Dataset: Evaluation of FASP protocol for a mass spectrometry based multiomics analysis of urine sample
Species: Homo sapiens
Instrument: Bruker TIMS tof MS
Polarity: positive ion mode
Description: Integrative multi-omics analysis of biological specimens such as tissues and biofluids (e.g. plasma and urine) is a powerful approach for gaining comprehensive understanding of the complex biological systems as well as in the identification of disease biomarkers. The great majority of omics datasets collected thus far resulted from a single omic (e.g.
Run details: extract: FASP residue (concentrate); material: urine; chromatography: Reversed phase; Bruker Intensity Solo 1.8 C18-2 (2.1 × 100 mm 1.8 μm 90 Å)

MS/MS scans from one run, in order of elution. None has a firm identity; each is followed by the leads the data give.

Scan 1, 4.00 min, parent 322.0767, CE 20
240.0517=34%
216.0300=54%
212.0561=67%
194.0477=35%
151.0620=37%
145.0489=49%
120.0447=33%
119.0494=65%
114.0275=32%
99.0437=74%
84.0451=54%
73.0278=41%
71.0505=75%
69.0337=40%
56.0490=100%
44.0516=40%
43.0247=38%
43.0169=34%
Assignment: Best ion formula, uncertain: C11H16NO10+. A better scan would help confirm this.

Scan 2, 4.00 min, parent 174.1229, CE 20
174.1233=12% "C7H16N3O2+ (precursor)"
159.0620=7%
128.0480=9%
87.0442=25% "C4H7O2+ loss of C3H9N3"
80.0493=9% "C5H6N+ loss of C2H10N2O2"
71.0609=83% "C3H7N2+ loss of C4H9NO2"
69.0315=7%
67.0541=7% "C5H7+ loss of C2H9N3O2"
58.0418=9%
57.0445=100% "C2H5N2+ loss of C5H11NO2"
55.0182=9% "C3H3O+ loss of C4H13N3O"
53.0393=11% "C4H5+ loss of C3H11N3O2"
52.0273=7%
45.0342=7% "C2H5O+ loss of C5H11N3O"
44.9786=12%
44.0504=27%
43.0177=28% "C2H3O+ loss of C5H13N3O"
41.0387=23% "C3H5+ loss of C4H11N3O2"
Assignment: The ion is C7H16N3O2+. A better scan would help confirm this. (p = 0.95)

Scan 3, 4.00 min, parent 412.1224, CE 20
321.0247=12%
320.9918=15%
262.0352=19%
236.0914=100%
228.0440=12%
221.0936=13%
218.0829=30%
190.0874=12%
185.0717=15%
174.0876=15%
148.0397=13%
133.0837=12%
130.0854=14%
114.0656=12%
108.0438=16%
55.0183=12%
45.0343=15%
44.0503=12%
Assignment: Losses from the precursor: C6H8O6 to 236.0914. Small ions: 130.0854 C6H12NO2+, 114.0656 C4H8N3O+, 108.0438 C6H6NO+.

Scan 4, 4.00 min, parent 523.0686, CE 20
322.0959=16%
264.0387=20%
262.0379=100% "C9H12NO6S+"
247.0046=16%
226.0448=20% "C14H10OS+•"
216.0316=83% "C8H10NO4S+"
200.0842=13%
182.0835=97% "C6H16NO3S+"
165.0581=12% "C6H13O3S+"
156.0748=14%
147.0440=14% "C9H7O2+"
145.0964=12% "C6H13N2O2+"
136.0749=100% "C8H10NO+"
135.0695=17%
127.0405=22% "C9H5N+•"
123.0436=28% "C7H7O2+"
119.0473=24%
85.0275=19% "C4H5O2+"
Assignment: The ion is C18H23N2O12S2+. A better scan would help confirm this. (p = 0.95)

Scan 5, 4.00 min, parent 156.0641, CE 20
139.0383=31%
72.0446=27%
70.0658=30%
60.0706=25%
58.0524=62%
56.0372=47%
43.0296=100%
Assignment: Best ion formula, uncertain: C7H10NO3+. A better scan would help confirm this. Some main peaks are unassigned, so the spectrum may be mixed.

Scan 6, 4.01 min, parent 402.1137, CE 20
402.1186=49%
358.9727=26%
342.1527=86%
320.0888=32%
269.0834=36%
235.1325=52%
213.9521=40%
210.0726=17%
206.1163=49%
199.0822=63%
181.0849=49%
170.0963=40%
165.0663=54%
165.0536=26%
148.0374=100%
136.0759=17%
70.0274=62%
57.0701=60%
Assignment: Small ions: 170.0963 C12H12N+, 57.0701 C4H9+.

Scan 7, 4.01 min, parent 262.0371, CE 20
217.0347=9%
216.0321=98% "C8H10NO4S+ loss of CH2O2"
203.0008=12% "C7H7O5S+ loss of C2H5NO"
199.0054=9% "C8H7O4S+ loss of CH5NO2"
182.0835=5%
165.0558=9%
137.0784=11%
136.0752=100% "C8H10NO+ tyrosine immonium"
123.0437=7% "C7H7O2+ loss of C2H5NO4S"
119.0488=37% "C8H7O+ loss of CH5NO5S"
118.0656=7% "C8H8N+ loss of CH4O6S"
107.0481=8% "C7H7O+ hydroxybenzyl"
106.0641=6% "C7H8N+ loss of C2H4O6S"
92.0555=5%
91.0530=33% "C7H7+ benzyl/tropylium"
65.0379=4% "C5H5+ loss of C4H7NO6S"
53.0387=5% "C4H5+"
43.0187=7%
Assignment: Likely tyrosine O-sulfate, NC(Cc1ccc(OS(=O)(=O)O)cc1)C(=O)O (C9H11NO6S, [M+H]+). Likely class: Carboxylic acids and derivatives. (p = 0.74).
Candidates for C9H11NO6S [M+H]+, with the chance of each: tyrosine O-sulfate, NC(Cc1ccc(OS(=O)(=O)O)cc1)C(=O)O (0.74) | not listed (0.26)

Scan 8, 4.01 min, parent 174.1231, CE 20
158.0640=13%
146.0608=12%
88.0854=17%
87.0442=41% "C4H7O2+ loss of C3H9N3"
71.0607=54% "C3H7N2+ loss of C4H9NO2"
71.0120=7% "C3H3O2+ loss of C4H13N3"
70.0656=8% "C4H8N+ loss of C3H8N2O2"
58.0479=9%
57.0447=100% "C2H5N2+ loss of C5H11NO2"
45.0335=34% "C2H5O+ loss of C5H11N3O"
44.0489=16% "C2H6N+ loss of C5H10N2O2"
43.0181=49% "C2H3O+ loss of C5H13N3O"
42.0328=9% "C2H4N+ loss of C5H12N2O2"
41.0387=11% "C3H5+ loss of C4H11N3O2"
Assignment: The ion is C7H16N3O2+. A better scan would help confirm this. (p = 0.95)

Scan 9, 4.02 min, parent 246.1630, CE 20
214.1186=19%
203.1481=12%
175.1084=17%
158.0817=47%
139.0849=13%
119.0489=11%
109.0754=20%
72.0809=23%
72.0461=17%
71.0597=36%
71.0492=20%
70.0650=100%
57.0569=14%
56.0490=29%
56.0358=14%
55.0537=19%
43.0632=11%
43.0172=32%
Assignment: Likely formula C10H20N4O3 ([M+H]+, ion C10H21N4O3+). Likely class: Carboxylic acids and derivatives. What was isolated is the M+1 isotope of that ion. (p = 0.93)

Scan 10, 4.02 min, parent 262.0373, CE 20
262.0367=7% "C9H12NO6S+ (precursor)"
218.0265=4%
217.0352=6%
216.0321=81% "C8H10NO4S+ loss of CH2O2"
202.9990=6%
199.0044=9% "C8H7O4S+ loss of CH5NO2"
165.0561=7%
147.0437=10%
137.0789=11%
136.0755=100% "C8H10NO+ tyrosine immonium"
123.0433=11% "C7H7O2+ loss of C2H5NO4S"
119.0488=23% "C8H7O+ loss of CH5NO5S"
107.0480=5% "C7H7O+ hydroxybenzyl"
91.0546=14% "C7H7+ benzyl/tropylium"
77.0382=5% "C6H5+ phenyl"
77.0058=5% "C2H5OS+ loss of C7H7NO5"
Assignment: Likely tyrosine O-sulfate, NC(Cc1ccc(OS(=O)(=O)O)cc1)C(=O)O (C9H11NO6S, [M+H]+). Likely class: Carboxylic acids and derivatives. (p = 0.75).
Candidates for C9H11NO6S [M+H]+, with the chance of each: tyrosine O-sulfate, NC(Cc1ccc(OS(=O)(=O)O)cc1)C(=O)O (0.75) | not listed (0.25)

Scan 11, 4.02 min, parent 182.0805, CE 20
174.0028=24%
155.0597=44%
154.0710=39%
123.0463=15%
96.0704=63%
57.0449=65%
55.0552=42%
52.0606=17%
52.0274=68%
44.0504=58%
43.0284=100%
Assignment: Best ion formula, uncertain: C9H12NO3+. A better scan would help confirm this. Some main peaks are unassigned, so the spectrum may be mixed.

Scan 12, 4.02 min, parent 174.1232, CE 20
157.0758=12%
150.9675=6%
143.0799=10%
125.0705=11% "C6H9N2O+ loss of CH7NO"
87.0588=9%
87.0424=15%
71.0602=67% "C3H7N2+ loss of C4H9NO2"
57.0450=100% "C2H5N2+ loss of C5H11NO2"
56.9644=13%
55.0276=8%
53.0383=12% "C4H5+ loss of C3H11N3O2"
45.0532=18%
45.0327=49% "C2H5O+ loss of C5H11N3O"
44.0608=8%
44.0487=8% "C2H6N+ loss of C5H10N2O2"
43.0188=50%
41.0392=33% "C3H5+ loss of C4H11N3O2"
Assignment: Tentatively 4-[[amino(dimethylamino)methylidene]amino]butanoic acid, CN(C)C(N)=NCCCC(=O)O (C7H15N3O2, [M+H]+). Likely class: Carboxylic acids and derivatives. A better scan would help confirm this. (p = 0.65).
Candidates for C7H15N3O2 [M+H]+, with the chance of each: 4-[[amino(dimethylamino)methylidene]amino]butanoic acid, CN(C)C(N)=NCCCC(=O)O (0.65) | 4-[methyl-(N'-methylcarbamimidoyl)amino]butanoic acid, CN=C(N)N(C)CCCC(=O)O (0.04) | not listed (0.31)

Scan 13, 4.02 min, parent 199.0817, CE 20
171.0825=42%
158.0417=8%
157.0697=33%
156.0636=82% "C5H8N4O2+•"
155.0573=50%
150.0535=44% "C6H6N4O+•"
136.1494=8%
122.0485=37%
111.0547=32% "C5H7N2O+ loss of C2H4N2O2"
111.0425=28% "C4H5N3O+•"
84.0567=40%
56.0366=57%
53.9461=8%
43.0290=100%
42.0355=37%
Assignment: Best ion formula, uncertain: C7H11N4O3+. (p = 0.56)

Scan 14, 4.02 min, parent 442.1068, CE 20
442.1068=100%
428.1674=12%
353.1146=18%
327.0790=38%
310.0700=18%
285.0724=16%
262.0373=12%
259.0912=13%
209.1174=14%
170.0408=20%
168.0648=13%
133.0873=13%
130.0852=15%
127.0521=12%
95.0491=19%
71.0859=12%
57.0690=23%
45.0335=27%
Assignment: Small ions: 168.0648 C8H10NO3+, 95.0491 C6H7O+, 45.0335 C2H5O+.

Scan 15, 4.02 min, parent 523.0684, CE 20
264.0310=9% "C12H10NO4S+"
263.0427=7%
262.0371=40% "C9H12NO6S+"
218.0264=11% "C11H8NO2S+"
216.0335=41% "C4H10NO9+"
200.0883=9%
190.9863=9%
183.0843=13%
182.0813=100% "C9H12NO3+"
167.0821=7%
166.0552=8%
165.0482=14% "C8H9N2S+"
147.0446=16%
142.0329=12%
136.0753=40% "C8H10NO+"
123.0445=34% "C7H7O2+"
119.0462=9%
117.0576=8%
Assignment: The ion is C18H23N2O12S2+. A better scan would help confirm this. (p = 0.94).
Candidates for C9H11NO6S [2M+H]+, with the chance of each: tyrosine O-sulfate, NC(Cc1ccc(OS(=O)(=O)O)cc1)C(=O)O (0.30) | not listed (0.70)

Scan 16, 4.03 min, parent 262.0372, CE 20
262.0369=4% "C9H12NO6S+ (precursor)"
217.0350=11%
216.0310=65% "C8H10NO4S+ loss of CH2O2"
199.0053=7% "C8H7O4S+ loss of CH5NO2"
165.0530=7% "C9H9O3+ loss of H3NO3S"
136.0752=100% "C8H10NO+ tyrosine immonium"
123.0424=10%
119.0483=13% "C8H7O+ loss of CH5NO5S"
107.0480=9% "C7H7O+ hydroxybenzyl"
95.0473=5%
91.0531=16% "C7H7+ benzyl/tropylium"
Assignment: Likely tyrosine O-sulfate, NC(Cc1ccc(OS(=O)(=O)O)cc1)C(=O)O (C9H11NO6S, [M+H]+). Likely class: Carboxylic acids and derivatives. (p = 0.75).
Candidates for C9H11NO6S [M+H]+, with the chance of each: tyrosine O-sulfate, NC(Cc1ccc(OS(=O)(=O)O)cc1)C(=O)O (0.75) | not listed (0.25)

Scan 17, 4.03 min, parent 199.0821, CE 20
171.0886=24%
156.0631=100% "C5H8N4O2+•"
153.0658=17%
124.0483=7%
122.0470=11% "C6H6N2O+•"
92.0575=14%
69.0332=10% "C4H5O+ loss of C3H6N4O2"
59.0595=20% "C2H7N2+ loss of C5H4N2O3"
58.0501=12%
57.0533=18%
57.0449=29% "C2H5N2+ loss of C5H6N2O3"
56.0379=15%
44.0556=16%
43.0294=42%
42.0326=16%
Assignment: Likely formula C7H10N4O3 ([M+H]+, ion C7H11N4O3+). (p = 0.77).
Candidates for C7H10N4O3 [M+H]+, with the chance of each: N-(2-amino-4,6-dimethoxypyrimidin-5-yl)formamide, COc1nc(N)nc(OC)c1NC=O (0.07) | 6-Amino-5-formamido-1,3-dimethyluracil, Cn1c(N)c(NC=O)c(=O)n(C)c1=O (0.04) | not listed (0.89)

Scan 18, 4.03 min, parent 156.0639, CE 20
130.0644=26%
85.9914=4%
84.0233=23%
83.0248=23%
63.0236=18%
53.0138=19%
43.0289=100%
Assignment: No confident match or formula.

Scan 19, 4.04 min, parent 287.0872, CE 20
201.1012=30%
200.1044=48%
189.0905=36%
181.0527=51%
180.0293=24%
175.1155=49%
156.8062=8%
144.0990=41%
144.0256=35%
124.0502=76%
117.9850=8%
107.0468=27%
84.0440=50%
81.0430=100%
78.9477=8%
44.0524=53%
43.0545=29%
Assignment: Small ions: 124.0502 C5H6N3O+, 84.0440 C4H6NO+, 43.0545 C3H7+.

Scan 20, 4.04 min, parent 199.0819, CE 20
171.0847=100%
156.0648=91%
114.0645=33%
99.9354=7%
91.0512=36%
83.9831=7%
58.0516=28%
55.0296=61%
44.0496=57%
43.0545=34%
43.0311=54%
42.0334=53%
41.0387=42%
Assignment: The ion is C7H11N4O3+. A better scan would help confirm this.

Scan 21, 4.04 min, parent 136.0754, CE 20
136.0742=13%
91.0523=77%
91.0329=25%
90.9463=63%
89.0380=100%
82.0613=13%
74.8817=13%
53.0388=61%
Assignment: Best ion formula, uncertain: C8H10NO+. Some main peaks are unassigned, so the spectrum may be mixed.

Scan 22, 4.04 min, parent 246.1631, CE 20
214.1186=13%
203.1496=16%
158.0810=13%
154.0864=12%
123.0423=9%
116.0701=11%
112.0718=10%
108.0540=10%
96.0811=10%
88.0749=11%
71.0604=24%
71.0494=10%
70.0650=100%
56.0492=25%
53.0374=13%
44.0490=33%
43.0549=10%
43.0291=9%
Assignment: Likely formula C10H20N4O3 ([M+H]+, ion C10H21N4O3+). Likely class: Carboxylic acids and derivatives. What was isolated is the M+1 isotope of that ion. (p = 0.93)

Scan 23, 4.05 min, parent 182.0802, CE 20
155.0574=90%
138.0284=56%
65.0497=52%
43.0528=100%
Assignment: Best ion formula, uncertain: C9H12NO3+.

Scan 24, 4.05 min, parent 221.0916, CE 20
202.1193=29%
175.0852=35% "C10H11N2O+ loss of CH2O2"
146.0575=29%
132.0436=24% "C8H6NO+ loss of C3H7NO2"
131.0695=32%
130.0646=100% "C9H8N+ loss of C2H5NO3"
117.9324=28%
86.9893=35%
66.0694=6%
56.9644=25%
56.9431=22%
56.0497=40% "C3H6N+ loss of C8H7NO3"
55.9332=23%
45.0335=48% "C2H5O+ loss of C9H8N2O2"
44.0485=30% "C2H6N+ loss of C9H7NO3"
42.0335=18% "C2H4N+ loss of C9H9NO3"
Assignment: Likely formula C11H12N2O3 ([M+H]+, ion C11H13N2O3+). Likely class: Indoles and derivatives. A better scan would help confirm this. (p = 0.93).
Candidates for C11H12N2O3 [M+H]+, with the chance of each: Oxindolylalanine, NC(CC1C(=O)Nc2ccccc21)C(=O)O (0.35) | 2-amino-3-(3-hydroxyindol-3-yl)propanoic acid, NC(CC1(O)C=Nc2ccccc21)C(=O)O (0.05) | 2-(3-amino-2-oxo-3,4-dihydro-1H-quinolin-4-yl)acetic acid, NC1C(=O)Nc2ccccc2C1CC(=O)O (0.04) | not listed (0.56)

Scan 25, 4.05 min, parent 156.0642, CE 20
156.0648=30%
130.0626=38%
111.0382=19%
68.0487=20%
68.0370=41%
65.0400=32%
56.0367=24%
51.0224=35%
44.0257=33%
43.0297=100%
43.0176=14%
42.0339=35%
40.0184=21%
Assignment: Best ion formula, uncertain: C7H10NO3+. A better scan would help confirm this.
